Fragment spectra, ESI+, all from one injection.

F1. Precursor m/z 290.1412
56.049 17 C3H6N+
57.069 16 C4H9+
67.054 11 C5H7+
69.069 13 C5H9+
86.096 14 C5H12N+
88.075 20 C4H10NO+
93.069 16 C7H9+ (loss of C6H15NO4S)
97.010 10 C5H5S+ (loss of C8H19NO4)
115.054 13 C9H7+ (loss of C4H17NO4S)
135.080 10 C9H11O+ (loss of C4H13NO3S)
137.059 11 C8H9O2+ (loss of C5H15NO2S)
138.062 11
139.064 9
143.048 16 C10H7O+ (loss of C3H17NO3S)
151.057 10 C9H11S+ (loss of C4H13NO4)
154.122 17 C9H16NO+ (loss of C4H8O3S)
171.043 15
201.054 100
204.073 29
205.075 48
242.247 48
272.203 10
-> Likely formula C13H23NO4S ([M+H]+, ion C13H24NO4S+). This scan alone may not settle the call. (p = 0.92). Eluted at 741 s.
Structure candidates for C13H23NO4S [M+H]+, most likely first: COC(=O)CCCCCCCC1NC(C(=O)O)CS1 (in silico) 0.17; none of these 0.83

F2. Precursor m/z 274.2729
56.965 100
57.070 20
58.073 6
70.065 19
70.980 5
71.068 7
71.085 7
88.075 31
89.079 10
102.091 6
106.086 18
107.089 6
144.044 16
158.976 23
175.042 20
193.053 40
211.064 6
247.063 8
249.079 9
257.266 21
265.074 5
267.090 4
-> Tentative composition C16H36NO2+. Much of the strong signal is not assigned to this ion. Eluted at 743 s.

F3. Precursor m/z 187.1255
55.054 26 C4H7+ (loss of C5H12N2S)
83.085 32 C6H11+ (loss of C3H8N2S)
88.021 100 C3H6NS+ (loss of C6H13N)
91.054 3
105.047 3
117.069 5
131.085 4
145.100 4
172.087 3
187.125 7 precursor
-> Tentative composition C9H19N2S+. (p = 0.64). Eluted at 743 s.
Structure candidates for C9H18N2S [M+H]+, most likely first: 3-cyclohexyl-1,1-dimethylthiourea, CN(C)C(=S)NC1CCCCC1 0.35; none of these 0.65

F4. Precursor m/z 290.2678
56.049 23 C3H6N+
57.069 19 C4H9+
58.065 15 C3H8N+
60.044 5 C2H6NO+
71.085 9 C5H11+
74.059 22 C3H8NO+
85.101 3
86.059 3
88.075 50 C4H10NO+
118.085 13 C5H12NO2+ (loss of C11H24O)
122.080 16 C4H12NO3+ (loss of C12H24)
158.976 8
201.054 3
242.247 99 C15H32NO+ (loss of CH4O2)
249.096 4
263.036 4
267.107 8
272.258 6
277.091 8
290.268 100 precursor
-> Likely formula C16H35NO3 ([M+H]+, ion C16H36NO3+). (p = 0.88). Eluted at 743 s.
Structure candidates for C16H35NO3 [M+H]+, most likely first: N,N-bis(2-hydroxyethyl)dodecan-1-amine oxide, CCCCCCCCCCCC[N+]([O-])(CCO)CCO 0.49; none of these 0.51

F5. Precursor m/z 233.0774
91.054 5 C7H7+ (loss of C4H7NaO4)
105.069 5 C8H9+ (loss of C3H5NaO4)
117.069 34 C9H9+ (loss of C2H5NaO4)
121.064 12 C8H9O+ (loss of C3H5NaO3)
145.064 4
145.100 53
155.085 21
173.095 100
177.090 32
205.122 8
-> Composition C11H14NaO4+; not identified further. Another ion of the same compound would help confirm this. (p = 0.90). Eluted at 743 s.

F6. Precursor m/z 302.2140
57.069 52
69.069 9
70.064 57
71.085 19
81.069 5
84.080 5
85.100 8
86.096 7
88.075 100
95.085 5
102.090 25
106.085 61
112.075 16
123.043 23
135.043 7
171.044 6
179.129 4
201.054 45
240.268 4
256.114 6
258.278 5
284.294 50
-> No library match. Candidate ion formulas, none certain: C16H32NO2S+ (score 0.38, explains 77%). Low-mass fragments fit 112.075 C6H10NO+, 106.085 C4H12NO2+, 102.090 C5H12NO+, 88.075 C4H10NO+, 86.096 C5H12N+, 85.100 C6H13+, 84.080 C5H10N+, 71.085 C5H11+, 70.064 C4H8N+, 69.069 C5H9+, 57.069 C4H9+. Commonly read as 70.064 (proline immonium), though other structures fit. Eluted at 745 s.

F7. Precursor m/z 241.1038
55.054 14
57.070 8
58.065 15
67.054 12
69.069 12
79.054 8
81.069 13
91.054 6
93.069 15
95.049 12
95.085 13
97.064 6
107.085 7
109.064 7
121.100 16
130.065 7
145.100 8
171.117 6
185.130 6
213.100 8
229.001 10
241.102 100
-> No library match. No formula scored well. Low-mass fragments fit 97.064 C6H9O+, 95.085 C7H11+, 91.054 C7H7+, 81.069 C6H9+, 79.054 C6H7+, 69.069 C5H9+, 67.054 C5H7+, 58.065 C3H8N+, 57.070 C4H9+, 55.054 C4H7+. Commonly read as 91.054 (benzyl or tropylium), though other structures fit. Eluted at 746 s.

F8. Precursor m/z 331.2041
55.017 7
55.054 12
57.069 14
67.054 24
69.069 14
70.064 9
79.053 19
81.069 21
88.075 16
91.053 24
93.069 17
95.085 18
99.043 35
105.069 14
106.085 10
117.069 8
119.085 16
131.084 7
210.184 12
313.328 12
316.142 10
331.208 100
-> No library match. Candidate ion formulas, none certain: C16H31N2O3S+ (score 0.79, explains 91%). The first would be C16H30N2O3S as [M+H]+. If C16H31N2O3S+: fragments: 210.184 C13H24NO+, 131.084 C10H11+, 119.085 C9H11+, 117.069 C9H9+, 106.085 C4H12NO2+, 105.069 C8H9+, 99.043 C5H7O2+, 95.085 C7H11+, 93.069 C7H9+, 91.053 C7H7+, 88.075 C4H10NO+, 81.069 C6H9+, 79.053 C6H7+, 70.064 C4H8N+, 69.069 C5H9+, 67.054 C5H7+, 57.069 C4H9+, 55.054 C4H7+, 55.017 C3H3O+. Eluted at 746 s.

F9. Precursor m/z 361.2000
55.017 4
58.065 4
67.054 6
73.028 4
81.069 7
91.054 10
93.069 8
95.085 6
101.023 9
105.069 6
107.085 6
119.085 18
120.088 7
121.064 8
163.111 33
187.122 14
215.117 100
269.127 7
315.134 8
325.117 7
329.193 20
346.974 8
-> Composition C21H29O5+; not identified further. Much of the strong signal is not assigned to this ion. Eluted at 746 s.

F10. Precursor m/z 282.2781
55.054 12 C4H7+
56.049 9 C3H6N+
57.069 14 C4H9+
67.054 7 C5H7+
69.069 9 C5H9+
71.085 5 C5H11+
79.053 4 C6H7+
81.069 7 C6H9+
82.064 3 C5H8N+
83.085 7 C6H11+ (loss of C12H25NO)
93.069 4 C7H9+ (loss of C11H27NO)
95.085 7 C7H11+ (loss of C11H25NO)
97.100 3 C7H13+ (loss of C11H23NO)
107.085 3 C8H11+ (loss of C10H25NO)
109.100 3 C8H13+ (loss of C10H23NO)
134.095 18
211.134 4
252.267 6 C17H34N+ (loss of CH2O)
264.050 4
264.267 7 C18H34N+ (loss of H2O)
270.994 3
282.278 100 precursor
-> Composition C18H36NO+; not identified further. (p = 1.00). Eluted at 747 s.

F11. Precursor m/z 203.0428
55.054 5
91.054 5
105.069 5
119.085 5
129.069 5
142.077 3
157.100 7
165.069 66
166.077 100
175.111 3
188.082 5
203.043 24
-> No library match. No formula scored well. Eluted at 747 s.

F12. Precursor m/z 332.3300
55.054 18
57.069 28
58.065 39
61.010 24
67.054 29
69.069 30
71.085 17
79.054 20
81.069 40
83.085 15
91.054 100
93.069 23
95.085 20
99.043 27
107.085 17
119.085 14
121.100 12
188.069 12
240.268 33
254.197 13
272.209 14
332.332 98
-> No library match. Candidate ion formulas, none certain: C23H42N+ (score 0.68, explains 79%). If C23H42N+: fragment formulas: 240.268 C16H34N+, 121.100 C9H13+, 119.085 C9H11+, 107.085 C8H11+, 95.085 C7H11+, 93.069 C7H9+, 91.054 C7H7+, 83.085 C6H11+, 81.069 C6H9+, 79.054 C6H7+, 71.085 C5H11+, 69.069 C5H9+, 67.054 C5H7+, 58.065 C3H8N+, 57.069 C4H9+, 55.054 C4H7+. Eluted at 747 s.

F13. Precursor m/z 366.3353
55.054 16 C4H7+
57.069 4
60.080 3
67.054 30 C5H7+
69.069 20 C5H9+
79.054 5 C6H7+
81.069 43 C6H9+
83.085 10 C6H11+
93.069 6 C7H9+
95.085 38 C7H11+
97.100 4
107.085 4 C8H11+
109.100 16 C8H13+
121.101 4 C9H13+
123.116 7 C9H15+
307.262 100 C20H35O2+ (loss of C3H9N)
366.335 35 precursor
-> Tentatively the lipid FA 18:2 ester of choline (C23H44NO2, [M]+). (p = 0.65). Eluted at 748 s.

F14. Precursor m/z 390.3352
55.054 21 C4H7+
67.054 57 C5H7+
69.069 26 C5H9+
79.054 43 C6H7+
81.069 42 C6H9+
91.054 52 C7H7+
93.069 47 C7H9+
95.085 28 C7H11+
99.043 88 C5H7O2+
105.069 34 C8H9+
107.085 21 C8H11+
109.100 15 C8H13+
119.085 52 C9H11+
121.100 19 C9H13+
129.069 15 C10H9+
131.085 21 C10H11+
133.100 19 C10H13+
145.100 14 C11H13+
157.100 18 C12H13+
203.178 19 C15H23+ (loss of C10H21NO2)
331.262 34
390.335 100 precursor
-> Probably FA 20:4 ester of choline, C25H44NO2, as [M]+. (p = 0.72). Eluted at 748 s.

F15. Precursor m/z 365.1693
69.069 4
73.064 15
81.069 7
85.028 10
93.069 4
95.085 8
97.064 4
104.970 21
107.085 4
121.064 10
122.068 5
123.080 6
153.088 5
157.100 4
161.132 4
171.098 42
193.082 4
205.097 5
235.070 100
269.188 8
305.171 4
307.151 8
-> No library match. No formula scored well. Low-mass fragments fit 123.080 C8H11O+, 121.064 C8H9O+, 95.085 C7H11+, 85.028 C4H5O2+, 81.069 C6H9+, 73.064 C4H9O+. Eluted at 748 s.

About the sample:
Organism: Homo sapiens
Mass spectrometer: Orbitrap Fusion Lumos
Preparation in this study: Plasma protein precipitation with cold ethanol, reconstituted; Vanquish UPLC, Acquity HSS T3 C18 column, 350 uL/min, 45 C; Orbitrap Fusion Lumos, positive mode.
Sample: method: C18 HSS T3, positive mode; extract: cold ethanol protein precipitation; material: plasma (NIST RM 8231 suite); group: suite 2 material C
Data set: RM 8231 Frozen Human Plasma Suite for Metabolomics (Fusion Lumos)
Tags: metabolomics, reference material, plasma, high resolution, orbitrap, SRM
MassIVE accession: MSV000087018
